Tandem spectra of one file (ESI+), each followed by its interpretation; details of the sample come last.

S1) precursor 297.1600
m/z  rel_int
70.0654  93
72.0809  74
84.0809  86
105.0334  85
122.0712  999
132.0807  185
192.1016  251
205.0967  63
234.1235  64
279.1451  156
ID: By mass alone: 132.0807 C9H10N+, 122.0712 C6H8N3+, 84.0809 C5H10N+, 72.0809 C4H10N+, 70.0654 C4H8N+. No formula scored well. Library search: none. RT 0.9 min.

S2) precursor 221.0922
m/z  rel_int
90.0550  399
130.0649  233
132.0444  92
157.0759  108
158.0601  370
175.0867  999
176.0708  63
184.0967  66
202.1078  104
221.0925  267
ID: Tentatively Oxindolylalanine, NC(CC1C(=O)Nc2ccccc21)C(=O)O (C11H12N2O3, [M+H]+). Estimated probability 0.55. RT 0.9 min.
Assigned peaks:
- 90.0550 C3H8NO2+
- 130.0649 C9H8N+ (loss of C2H5NO3)
- 132.0444 C8H6NO+ (loss of C3H7NO2)
- 157.0759 C10H9N2+ (loss of CH2O2 + H2O)
- 158.0601 C10H8NO+ (loss of CH5NO2)
- 175.0867 C10H11N2O+ (loss of CH2O2)
- 176.0708 C10H10NO2+ (loss of CH3NO)
- 221.0925 C11H13N2O3+ (precursor)
Ranked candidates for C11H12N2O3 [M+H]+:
- Oxindolylalanine, NC(CC1C(=O)Nc2ccccc21)C(=O)O 0.55
- 2-(3-amino-2-oxo-3,4-dihydro-1H-quinolin-4-yl)acetic acid, NC1C(=O)Nc2ccccc2C1CC(=O)O 0.04
- 2-amino-3-(3-hydroxyindol-3-yl)propanoic acid, NC(CC1(O)C=Nc2ccccc21)C(=O)O 0.04
- O=C(O)C1CC2(O)c3ccccc3NC2N1 0.04
- none of these 0.33

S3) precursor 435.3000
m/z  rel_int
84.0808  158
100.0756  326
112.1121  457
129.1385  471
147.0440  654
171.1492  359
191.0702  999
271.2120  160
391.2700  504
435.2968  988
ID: By mass alone: 171.1492 C9H19N2O+, 129.1385 C7H17N2+, 112.1121 C7H14N+, 100.0756 C5H10NO+, 84.0808 C5H10N+. No formula scored well. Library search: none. RT 1.0 min.

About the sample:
Source given for the study: C57BL/6N
Instrument: Q Exactive
Sample metadata: method: C18 reverse phase, positive mode, Q Exactive; time: post stress; latitude and longitude as deposited: 42.06 N, 87.67 W; extract: methanol-water (1:1); material: control food
Project: ONR Primary - Stool
Accession: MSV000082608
